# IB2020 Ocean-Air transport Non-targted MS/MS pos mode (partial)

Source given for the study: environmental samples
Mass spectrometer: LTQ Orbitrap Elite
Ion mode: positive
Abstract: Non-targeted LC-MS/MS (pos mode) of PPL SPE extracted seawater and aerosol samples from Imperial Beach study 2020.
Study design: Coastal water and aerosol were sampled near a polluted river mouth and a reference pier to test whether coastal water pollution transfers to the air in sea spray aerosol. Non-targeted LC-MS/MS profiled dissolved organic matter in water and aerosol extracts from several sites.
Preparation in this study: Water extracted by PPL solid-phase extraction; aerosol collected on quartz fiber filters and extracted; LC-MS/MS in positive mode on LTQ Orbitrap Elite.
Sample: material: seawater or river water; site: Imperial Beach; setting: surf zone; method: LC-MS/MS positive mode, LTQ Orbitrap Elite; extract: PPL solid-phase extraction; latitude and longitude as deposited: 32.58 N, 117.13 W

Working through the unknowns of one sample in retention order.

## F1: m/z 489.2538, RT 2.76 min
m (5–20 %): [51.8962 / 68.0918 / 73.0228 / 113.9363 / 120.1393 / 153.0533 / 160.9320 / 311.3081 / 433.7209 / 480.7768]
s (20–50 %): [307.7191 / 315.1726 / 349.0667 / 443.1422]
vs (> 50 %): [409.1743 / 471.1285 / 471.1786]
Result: The ion is C20H41O13+. This ion alone may not settle the call.

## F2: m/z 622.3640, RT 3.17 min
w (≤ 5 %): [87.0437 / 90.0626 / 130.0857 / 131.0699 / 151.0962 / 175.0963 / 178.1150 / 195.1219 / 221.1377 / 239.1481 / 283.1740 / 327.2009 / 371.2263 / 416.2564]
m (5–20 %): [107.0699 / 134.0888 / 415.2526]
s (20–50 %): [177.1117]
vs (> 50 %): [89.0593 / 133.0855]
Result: C26H56NO15+; most likely C26H52O15 as [M+NH4]+. No structure assigned. Class: Organooxygen compounds. (p = 0.72).
Fragment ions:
- 89.0593 C4H9O2+
- 107.0699 C4H11O3+
- 177.1117 C8H17O4+
- 221.1377 C10H21O5+
- 415.2526 C18H39O10+
Ranked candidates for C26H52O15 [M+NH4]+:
- 0.10 CC1OC(OCCOCCOCCOCCOCCOCCOCCOCCOCCOCCO)C(O)C(O)C1O (in silico)
- 0.03 OCCOCCOCCOCCOCCOCCOCCOCCOCCOCCOC1CC(O)C(O)C(CO)O1 (in silico)
- 0.87 none of these

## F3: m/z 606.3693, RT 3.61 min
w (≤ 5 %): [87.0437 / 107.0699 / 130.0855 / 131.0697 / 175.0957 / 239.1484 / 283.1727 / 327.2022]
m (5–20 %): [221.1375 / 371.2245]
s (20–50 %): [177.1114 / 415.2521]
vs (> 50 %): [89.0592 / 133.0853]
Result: C26H56NO14+; most likely C26H52O14 as [M+NH4]+. No structure assigned. A better scan would help confirm this. (p = 0.91).
Fragment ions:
- 89.0592 C4H9O2+
- 107.0699 C4H11O3+
- 177.1114 C8H17O4+
- 221.1375 C10H21O5+
- 415.2521 C18H39O10+
Ranked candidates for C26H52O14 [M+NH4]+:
- 0.24 COC(=O)CCOCCOCCOCCOCCOCCOCCOCCOCCOCCOCCOCCO
- 0.03 OCCOCCOCCOCCOCCOCCOC=COCCOCCOCCOCCOCCOCCO (in silico)
- 0.73 none of these

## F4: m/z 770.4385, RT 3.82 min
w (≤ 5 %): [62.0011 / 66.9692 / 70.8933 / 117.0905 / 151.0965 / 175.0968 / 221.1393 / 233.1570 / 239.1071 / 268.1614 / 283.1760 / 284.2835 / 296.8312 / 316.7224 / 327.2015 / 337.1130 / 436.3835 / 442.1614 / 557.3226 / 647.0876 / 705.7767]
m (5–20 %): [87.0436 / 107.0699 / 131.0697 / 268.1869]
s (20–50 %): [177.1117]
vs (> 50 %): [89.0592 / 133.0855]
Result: Low-mass fragments fit 131.0697 C6H11O3+, 107.0699 C4H11O3+, 89.0592 C4H9O2+, 87.0436 C4H7O2+. Commonly read as 89.0592 (polyethylene glycol unit), though other structures fit. No formula scored well. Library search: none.

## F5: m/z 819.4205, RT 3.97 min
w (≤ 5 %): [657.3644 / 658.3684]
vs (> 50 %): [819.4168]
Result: Ion formula probably C34H68NaO20+. This ion alone may not settle the call. (p = 0.73).
Fragment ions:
- 657.3644 C28H58NaO15+
- 819.4168 C34H68NaO20+ (precursor)

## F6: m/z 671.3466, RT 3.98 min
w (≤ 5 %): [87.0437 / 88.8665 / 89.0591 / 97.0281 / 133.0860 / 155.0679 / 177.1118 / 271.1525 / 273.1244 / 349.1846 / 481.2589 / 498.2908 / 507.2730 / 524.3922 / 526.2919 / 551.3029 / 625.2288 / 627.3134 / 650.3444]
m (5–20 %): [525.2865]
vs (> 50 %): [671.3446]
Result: Precursor loses C6H10O4 to 525.2865. Low-mass fragments fit 89.0591 C4H9O2+, 87.0437 C4H7O2+. Commonly read as 89.0591 (polyethylene glycol unit), though other structures fit. No formula scored well. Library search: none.

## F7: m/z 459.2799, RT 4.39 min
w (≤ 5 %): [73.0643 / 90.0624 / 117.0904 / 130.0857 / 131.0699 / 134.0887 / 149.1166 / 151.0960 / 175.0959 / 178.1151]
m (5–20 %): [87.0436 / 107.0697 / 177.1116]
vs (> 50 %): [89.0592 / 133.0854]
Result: [M+H]+ of C20H42O11; best candidate, uncertain: decaethylene glycol, OCCOCCOCCOCCOCCOCCOCCOCCOCCOCCO. (p = 0.70).
Fragment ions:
- 87.0436 C4H7O2+
- 89.0592 C4H9O2+
- 107.0697 C4H11O3+
- 177.1116 C8H17O4+
Ranked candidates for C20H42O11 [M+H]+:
- 0.70 decaethylene glycol, OCCOCCOCCOCCOCCOCCOCCOCCOCCOCCO
- 0.30 none of these

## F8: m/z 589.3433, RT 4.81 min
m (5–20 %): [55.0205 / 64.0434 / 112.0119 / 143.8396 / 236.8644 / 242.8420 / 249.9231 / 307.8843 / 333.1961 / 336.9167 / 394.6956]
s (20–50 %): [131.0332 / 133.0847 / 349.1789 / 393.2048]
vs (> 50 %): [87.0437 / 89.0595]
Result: Ion formula probably C26H53O14+. (p = 0.71).
Fragment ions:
- 87.0437 C4H7O2+
- 89.0595 C4H9O2+
- 131.0332 C5H7O4+
Ranked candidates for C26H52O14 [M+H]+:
- 0.09 COCCOCCOCCOCCOCCOCCOCCOCCOCCOCCOCCOCCC(=O)O
- 0.06 COC(=O)CCOCCOCCOCCOCCOCCOCCOCCOCCOCCOCCOCCO
- 0.04 CC(=O)OCCOCCOCCOCCOCCOCCOCCOCCOCCOCCOCCOCCO (in silico)
- 0.81 none of these

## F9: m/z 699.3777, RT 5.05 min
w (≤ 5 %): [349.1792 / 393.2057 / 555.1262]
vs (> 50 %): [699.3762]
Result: The ion is C30H60NaO16+. This ion alone may not settle the call.

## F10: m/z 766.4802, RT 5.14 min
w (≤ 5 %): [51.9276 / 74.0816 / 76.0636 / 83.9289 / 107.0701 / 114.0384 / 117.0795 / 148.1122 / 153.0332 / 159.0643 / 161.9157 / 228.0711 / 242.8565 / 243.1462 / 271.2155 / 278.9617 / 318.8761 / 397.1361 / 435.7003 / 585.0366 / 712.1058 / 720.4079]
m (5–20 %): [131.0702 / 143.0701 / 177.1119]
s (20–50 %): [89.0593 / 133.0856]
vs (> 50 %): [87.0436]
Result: C34H72NO17+; most likely C34H68O17 as [M+NH4]+. No structure assigned. (p = 0.81).
Fragment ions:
- 87.0436 C4H7O2+
- 89.0593 C4H9O2+
- 131.0702 C6H11O3+
- 143.0701 C7H11O3+
- 177.1119 C8H17O4+

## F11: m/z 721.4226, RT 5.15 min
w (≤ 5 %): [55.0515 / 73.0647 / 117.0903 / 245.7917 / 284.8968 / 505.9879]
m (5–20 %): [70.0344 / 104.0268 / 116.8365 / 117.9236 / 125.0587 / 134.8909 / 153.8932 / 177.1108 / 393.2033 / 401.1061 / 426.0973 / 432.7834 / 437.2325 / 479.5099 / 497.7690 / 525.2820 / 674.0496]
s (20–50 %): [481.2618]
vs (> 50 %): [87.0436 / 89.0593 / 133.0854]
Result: Ion formula probably C32H65O17+. This ion alone may not settle the call. (p = 0.76).
Fragment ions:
- 73.0647 C4H9O+
- 87.0436 C4H7O2+
- 89.0593 C4H9O2+
- 117.0903 C6H13O2+
- 125.0587 C7H9O2+
- 177.1108 C8H17O4+
- 393.2033 C25H29O4+

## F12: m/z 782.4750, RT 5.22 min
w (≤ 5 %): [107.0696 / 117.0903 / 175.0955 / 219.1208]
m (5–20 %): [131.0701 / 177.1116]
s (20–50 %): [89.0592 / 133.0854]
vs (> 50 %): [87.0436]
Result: Ion formula probably C34H72NO18+. (p = 0.68).
Fragment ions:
- 87.0436 C4H7O2+
- 89.0592 C4H9O2+
- 131.0701 C6H11O3+
- 177.1116 C8H17O4+
Ranked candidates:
- 0.46 CC(=O)OCCOCCOCCOCCOCCOCCOCCOCCOCCOCCOCCOCCOCCOCCOCCOCCO as [M+NH4]+
- 0.04 NOCCOCCOCCOCCOCCOCCOCCOCCOCCOCCOCCOCCOCCOCCOCCOCCOCCO as [M+H]+
- 0.50 none of these

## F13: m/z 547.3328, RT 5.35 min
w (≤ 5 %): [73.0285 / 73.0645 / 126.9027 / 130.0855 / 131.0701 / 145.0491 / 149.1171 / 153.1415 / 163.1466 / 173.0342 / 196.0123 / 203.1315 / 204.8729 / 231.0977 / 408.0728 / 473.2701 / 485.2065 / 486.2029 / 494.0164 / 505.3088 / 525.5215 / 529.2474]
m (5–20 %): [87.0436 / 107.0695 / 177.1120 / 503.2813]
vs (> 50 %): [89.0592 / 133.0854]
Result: Likely dodecaethylene glycol, OCCOCCOCCOCCOCCOCCOCCOCCOCCOCCOCCOCCO (C24H50O13, [M+H]+). (p = 0.82).
Fragment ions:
- 87.0436 C4H7O2+
- 89.0592 C4H9O2+ from *CCOCCO
- 107.0695 C4H11O3+ from *OCCOCCO
- 177.1120 C8H17O4+ from *CCOCCOCCOCCO
Ranked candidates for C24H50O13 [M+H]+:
- 0.82 dodecaethylene glycol, OCCOCCOCCOCCOCCOCCOCCOCCOCCOCCOCCOCCO
- 0.18 none of these

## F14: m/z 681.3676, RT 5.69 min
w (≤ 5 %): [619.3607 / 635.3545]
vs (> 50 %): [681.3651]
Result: The ion is C30H58NaO15+. This ion alone may not settle the call.

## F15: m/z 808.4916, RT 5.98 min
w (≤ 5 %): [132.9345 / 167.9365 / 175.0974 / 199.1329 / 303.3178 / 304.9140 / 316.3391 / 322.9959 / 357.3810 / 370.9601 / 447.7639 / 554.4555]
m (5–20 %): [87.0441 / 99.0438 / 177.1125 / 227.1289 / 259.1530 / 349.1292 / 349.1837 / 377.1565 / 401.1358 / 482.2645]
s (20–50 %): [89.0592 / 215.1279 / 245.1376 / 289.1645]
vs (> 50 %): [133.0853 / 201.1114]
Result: C36H74NO18+; most likely C36H70O18 as [M+NH4]+. No structure assigned. (p = 0.85).
Fragment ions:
- 87.0441 C4H7O2+
- 89.0592 C4H9O2+
- 99.0438 C5H7O2+
- 199.1329 C11H19O3+
- 201.1114 C10H17O4+
- 245.1376 C12H21O5+
- 259.1530 C13H23O5+
- 349.1837 C16H29O8+
- 377.1565 C20H25O7+
- 401.1358 C25H21O5+
Ranked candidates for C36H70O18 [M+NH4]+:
- 0.15 O=C(O)CCCCCCC(=O)OCCOCCOCCOCCOCCOCCOCCOCCOCCOCCOCCOCCOCCOCCO (in silico)
- 0.05 O=C(CCCCCCC(=O)OCCOCCOCCOCCOCCOCCOCCO)OCCOCCOCCOCCOCCOCCOCCO (in silico)
- 0.80 none of these

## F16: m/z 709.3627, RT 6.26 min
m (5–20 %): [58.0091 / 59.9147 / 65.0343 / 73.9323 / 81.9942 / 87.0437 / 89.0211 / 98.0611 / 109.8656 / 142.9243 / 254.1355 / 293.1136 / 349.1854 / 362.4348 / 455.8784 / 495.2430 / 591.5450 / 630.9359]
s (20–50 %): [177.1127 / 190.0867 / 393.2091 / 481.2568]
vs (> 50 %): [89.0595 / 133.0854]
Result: Low-mass fragments fit 89.0595 C4H9O2+, 87.0437 C4H7O2+. Commonly read as 89.0595 (polyethylene glycol unit), though other structures fit. No formula scored well. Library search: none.

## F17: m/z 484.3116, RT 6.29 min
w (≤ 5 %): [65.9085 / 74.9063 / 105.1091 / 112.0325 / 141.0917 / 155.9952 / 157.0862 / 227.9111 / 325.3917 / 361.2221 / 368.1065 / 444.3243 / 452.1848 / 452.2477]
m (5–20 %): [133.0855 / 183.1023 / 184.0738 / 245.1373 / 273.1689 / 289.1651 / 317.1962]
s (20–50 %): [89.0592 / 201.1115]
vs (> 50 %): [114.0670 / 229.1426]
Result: C22H46NO10+; most likely C22H42O10 as [M+NH4]+. No structure assigned. (p = 0.89).
Fragment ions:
- 89.0592 C4H9O2+
- 201.1115 C10H17O4+
- 229.1426 C12H21O4+
- 245.1373 C12H21O5+
Ranked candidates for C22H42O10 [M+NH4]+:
- 0.18 O=C(O)CCCCCCCCC(=O)OCCOCCOCCOCCOCCOCCO (in silico)
- 0.06 bis[2-[2-(2-hydroxyethoxy)ethoxy]ethyl] decanedioate, O=C(CCCCCCCCC(=O)OCCOCCOCCO)OCCOCCOCCO
- 0.76 none of these

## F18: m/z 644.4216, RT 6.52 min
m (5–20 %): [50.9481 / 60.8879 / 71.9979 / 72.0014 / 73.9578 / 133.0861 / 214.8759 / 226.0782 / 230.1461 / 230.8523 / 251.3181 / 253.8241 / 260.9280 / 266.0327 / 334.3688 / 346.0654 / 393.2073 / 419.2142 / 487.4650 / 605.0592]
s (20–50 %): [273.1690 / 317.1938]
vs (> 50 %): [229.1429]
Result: C30H62NO13+; most likely C30H58O13 as [M+NH4]+. No structure assigned. A better scan would help confirm this. (p = 0.91).
Fragment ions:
- 229.1429 C12H21O4+
- 273.1690 C14H25O5+
- 317.1938 C16H29O6+

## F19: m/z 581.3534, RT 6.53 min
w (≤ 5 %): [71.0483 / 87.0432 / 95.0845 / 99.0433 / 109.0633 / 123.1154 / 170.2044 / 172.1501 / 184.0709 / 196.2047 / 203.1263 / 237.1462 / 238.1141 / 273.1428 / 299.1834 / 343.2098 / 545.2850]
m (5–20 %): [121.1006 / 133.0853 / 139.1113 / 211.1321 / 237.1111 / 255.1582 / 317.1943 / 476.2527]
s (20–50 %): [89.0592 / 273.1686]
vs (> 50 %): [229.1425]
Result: Ion formula probably C28H53O12+. (p = 0.51).
Fragment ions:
- 89.0592 C4H9O2+
- 121.1006 C9H13+
- 139.1113 C9H15O+
- 203.1263 C10H19O4+
- 211.1321 C12H19O3+
- 229.1425 C12H21O4+
- 237.1111 C13H17O4+
- 255.1582 C14H23O4+
- 273.1686 C14H25O5+
- 317.1943 C16H29O6+
